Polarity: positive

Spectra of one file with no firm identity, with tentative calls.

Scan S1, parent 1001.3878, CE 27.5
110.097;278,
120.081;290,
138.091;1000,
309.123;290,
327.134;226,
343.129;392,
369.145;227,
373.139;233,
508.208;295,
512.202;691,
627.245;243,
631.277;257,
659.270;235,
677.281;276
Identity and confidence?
By mass alone: 138.091 C8H12NO+, 120.081 C8H10N+, 110.097 C7H12N+. Often a marker: 120.081 (phenylalanine immonium); isomers are possible.

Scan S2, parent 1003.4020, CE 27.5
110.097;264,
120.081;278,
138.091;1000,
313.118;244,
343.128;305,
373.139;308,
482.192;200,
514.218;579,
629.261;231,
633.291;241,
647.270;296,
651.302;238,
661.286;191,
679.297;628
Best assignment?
Neutral losses: C12H20O10 to 679.297. By mass alone: 138.091 C8H12NO+, 120.081 C8H10N+, 110.097 C7H12N+. Often a marker: 120.081 (phenylalanine immonium); isomers are possible.

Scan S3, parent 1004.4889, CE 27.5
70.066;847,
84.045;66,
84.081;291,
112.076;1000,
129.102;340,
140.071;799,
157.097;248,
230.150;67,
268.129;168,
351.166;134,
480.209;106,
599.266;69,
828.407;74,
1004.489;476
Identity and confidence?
By mass alone: 157.097 C7H13N2O2+, 140.071 C7H10NO2+, 129.102 C6H13N2O+, 112.076 C6H10NO+, 84.081 C5H10N+, 84.045 C4H6NO+. Often a marker: 84.081 (lysine or pipecolate immonium); isomers are possible.
